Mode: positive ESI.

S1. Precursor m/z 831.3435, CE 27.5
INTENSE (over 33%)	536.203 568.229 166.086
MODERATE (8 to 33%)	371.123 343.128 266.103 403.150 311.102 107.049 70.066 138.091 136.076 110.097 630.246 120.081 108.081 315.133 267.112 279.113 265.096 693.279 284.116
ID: Low-mass fragments fit 138.091 C8H12NO+, 136.076 C8H10NO+, 120.081 C8H10N+, 110.097 C7H12N+, 108.081 C7H10N+, 107.049 C7H7O+. No formula scored well. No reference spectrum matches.

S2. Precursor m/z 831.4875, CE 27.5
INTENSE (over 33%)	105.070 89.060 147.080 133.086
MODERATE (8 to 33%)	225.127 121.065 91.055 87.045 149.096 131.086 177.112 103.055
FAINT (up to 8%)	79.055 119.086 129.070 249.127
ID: Low-mass fragments fit 149.096 C10H13O+, 147.080 C10H11O+, 133.086 C6H13O3+, 131.086 C10H11+, 121.065 C8H9O+, 119.086 C9H11+, 105.070 C8H9+, 103.055 C8H7+, 91.055 C7H7+, 89.060 C4H9O2+, 87.045 C4H7O2+, 79.055 C6H7+. No formula scored well. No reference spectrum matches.

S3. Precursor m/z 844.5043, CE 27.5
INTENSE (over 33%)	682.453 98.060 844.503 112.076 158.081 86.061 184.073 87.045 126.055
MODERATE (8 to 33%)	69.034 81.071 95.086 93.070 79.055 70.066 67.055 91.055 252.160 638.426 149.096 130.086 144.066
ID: Precursor loses C6H10O5 to 682.453. Low-mass fragments fit 158.081 C7H12NO3+, 144.066 C6H10NO3+, 130.086 C6H12NO2+, 126.055 C6H8NO2+, 112.076 C6H10NO+, 98.060 C5H8NO+, 95.086 C7H11+, 93.070 C7H9+, 91.055 C7H7+, 87.045 C4H7O2+, 86.061 C4H8NO+, 81.071 C6H9+, 79.055 C6H7+, 70.066 C4H8N+. No formula scored well. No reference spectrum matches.

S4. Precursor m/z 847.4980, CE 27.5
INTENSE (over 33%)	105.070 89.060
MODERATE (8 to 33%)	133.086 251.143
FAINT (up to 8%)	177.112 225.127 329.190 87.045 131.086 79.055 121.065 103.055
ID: Low-mass fragments fit 133.086 C6H13O3+, 131.086 C10H11+, 105.070 C8H9+, 89.060 C4H9O2+, 87.045 C4H7O2+. No formula scored well. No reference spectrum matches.

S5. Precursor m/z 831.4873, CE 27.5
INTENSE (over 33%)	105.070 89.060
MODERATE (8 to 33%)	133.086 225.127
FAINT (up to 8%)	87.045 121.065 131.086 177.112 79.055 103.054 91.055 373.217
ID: Low-mass fragments fit 133.086 C6H13O3+, 131.086 C10H11+, 121.065 C8H9O+, 105.070 C8H9+, 89.060 C4H9O2+, 87.045 C4H7O2+. No formula scored well. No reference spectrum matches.

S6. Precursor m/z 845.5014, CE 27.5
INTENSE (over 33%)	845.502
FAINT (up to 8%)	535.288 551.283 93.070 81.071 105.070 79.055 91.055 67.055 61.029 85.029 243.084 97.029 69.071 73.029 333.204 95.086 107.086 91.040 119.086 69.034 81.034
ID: Low-mass fragments fit 119.086 C9H11+, 107.086 C8H11+, 105.070 C8H9+, 97.029 C5H5O2+, 95.086 C7H11+, 93.070 C7H9+, 91.055 C7H7+, 91.040 C3H7O3+, 85.029 C4H5O2+, 81.071 C6H9+, 81.034 C5H5O+, 79.055 C6H7+, 73.029 C3H5O2+. No formula scored well. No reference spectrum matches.

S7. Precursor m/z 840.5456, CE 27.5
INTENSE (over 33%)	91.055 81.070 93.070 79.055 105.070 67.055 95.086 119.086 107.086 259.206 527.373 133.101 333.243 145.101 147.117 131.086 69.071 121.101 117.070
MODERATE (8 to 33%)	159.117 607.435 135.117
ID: Low-mass fragments fit 159.117 C12H15+, 145.101 C11H13+, 135.117 C10H15+, 133.101 C10H13+, 131.086 C10H11+, 121.101 C9H13+, 119.086 C9H11+, 117.070 C9H9+, 107.086 C8H11+, 105.070 C8H9+, 95.086 C7H11+, 93.070 C7H9+, 91.055 C7H7+, 81.070 C6H9+, 79.055 C6H7+, 69.071 C5H9+. No formula scored well. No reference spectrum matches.

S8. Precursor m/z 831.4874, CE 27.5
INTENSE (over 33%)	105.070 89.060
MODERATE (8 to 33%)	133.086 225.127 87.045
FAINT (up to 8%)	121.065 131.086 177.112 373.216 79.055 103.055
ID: Low-mass fragments fit 133.086 C6H13O3+, 131.086 C10H11+, 121.065 C8H9O+, 105.070 C8H9+, 89.060 C4H9O2+, 87.045 C4H7O2+. No formula scored well. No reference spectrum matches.

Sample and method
Organism listed for the study: Cucurbita moschata
MS platform: Q Exactive
Data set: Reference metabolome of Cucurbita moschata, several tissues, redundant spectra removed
